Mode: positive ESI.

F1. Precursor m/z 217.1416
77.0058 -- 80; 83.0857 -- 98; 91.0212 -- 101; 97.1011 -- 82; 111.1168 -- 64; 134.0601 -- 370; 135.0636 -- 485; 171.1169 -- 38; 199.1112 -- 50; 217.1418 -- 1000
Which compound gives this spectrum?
Ion formula C14H18NO+; adduct and structure open. What was isolated is the M+1 isotope of that ion. It comes off at 8.6 min.

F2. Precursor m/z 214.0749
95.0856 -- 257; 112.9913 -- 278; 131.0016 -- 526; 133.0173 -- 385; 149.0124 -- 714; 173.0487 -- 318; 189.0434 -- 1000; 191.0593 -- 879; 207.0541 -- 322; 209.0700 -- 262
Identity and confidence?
Probably not a sample metabolite as such: calcium adduct ion, CaC8H16NO3+. (p = 0.74). It comes off at 7.6 min.

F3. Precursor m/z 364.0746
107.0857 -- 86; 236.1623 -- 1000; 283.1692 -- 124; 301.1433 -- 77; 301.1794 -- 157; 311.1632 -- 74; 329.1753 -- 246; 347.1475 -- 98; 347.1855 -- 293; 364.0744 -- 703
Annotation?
Low-mass fragments fit 107.0857 C8H11+. It comes off at 8.0 min.

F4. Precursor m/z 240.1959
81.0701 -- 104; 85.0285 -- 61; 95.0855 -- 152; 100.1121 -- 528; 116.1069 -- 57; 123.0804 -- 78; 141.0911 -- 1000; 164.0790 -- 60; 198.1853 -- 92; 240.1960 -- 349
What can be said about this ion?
Ion C14H26NO2+, likely [M+H]+ of C14H25NO2; structure open. (p = 0.76). It comes off at 8.5 min.
Peak assignments: 81.0701 = C6H9+; 85.0285 = C4H5O2+; 95.0855 = C7H11+; 100.1121 = C6H14N+; 116.1069 = C6H14NO+; 123.0804 = C8H11O+; 141.0911 = C8H13O2+ (C6H13N lost); 198.1853 = C12H24NO+ (C2H2O lost); 240.1960 = precursor

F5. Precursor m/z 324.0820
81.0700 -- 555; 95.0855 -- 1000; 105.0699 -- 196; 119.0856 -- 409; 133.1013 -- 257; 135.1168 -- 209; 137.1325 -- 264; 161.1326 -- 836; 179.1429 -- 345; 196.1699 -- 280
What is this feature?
Tentative formulas, best first: C16H19ClNO2S+, score 0.88. The first would be C16H18ClNO2S as [M+H]+. If C16H19ClNO2S+: main product ions: 161.1326 C12H17+, 137.1325 C10H17+, 135.1168 C10H15+, 133.1013 C10H13+, 119.0856 C9H11+, 105.0699 C8H9+, 95.0855 C7H11+, 81.0700 C6H9+. It comes off at 7.9 min.

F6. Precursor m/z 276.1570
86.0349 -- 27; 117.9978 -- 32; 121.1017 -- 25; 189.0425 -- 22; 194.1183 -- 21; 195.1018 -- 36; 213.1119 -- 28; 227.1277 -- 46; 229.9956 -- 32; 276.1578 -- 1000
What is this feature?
Ion formula C14H23NNaO3+; adduct and structure open. This ion alone may not settle the call. It comes off at 7.9 min.

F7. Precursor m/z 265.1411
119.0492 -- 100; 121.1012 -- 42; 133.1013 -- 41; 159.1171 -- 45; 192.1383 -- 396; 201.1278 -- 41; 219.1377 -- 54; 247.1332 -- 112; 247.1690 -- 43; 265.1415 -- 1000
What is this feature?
Tentative composition C13H22NaO4+. It comes off at 7.8 min.

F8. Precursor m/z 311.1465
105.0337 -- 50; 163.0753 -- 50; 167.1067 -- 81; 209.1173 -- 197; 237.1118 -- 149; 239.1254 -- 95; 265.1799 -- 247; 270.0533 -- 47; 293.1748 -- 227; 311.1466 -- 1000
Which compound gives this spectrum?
Tentative composition C14H24NaO6+. This ion alone may not settle the call. (p = 0.71). It comes off at 8.5 min.
Peak assignments: 105.0337 = C7H5O+; 163.0753 = C10H11O2+; 167.1067 = C10H15O2+; 209.1173 = C12H17O3+; 237.1118 = C13H17O4+ (CH7NaO2 lost); 239.1254 = C11H20NaO4+ (C3H4O2 lost); 311.1466 = precursor

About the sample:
Source given for the study: environmental samples
Mass spectrometer: Q Exactive
Study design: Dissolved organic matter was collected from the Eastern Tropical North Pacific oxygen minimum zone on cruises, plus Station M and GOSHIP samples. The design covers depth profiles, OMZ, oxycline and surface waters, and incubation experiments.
Extract: solid phase extraction (PPL), methanol
Material: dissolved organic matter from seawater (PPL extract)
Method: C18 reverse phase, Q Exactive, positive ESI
Project: Lab ETNP 2017 and 2018
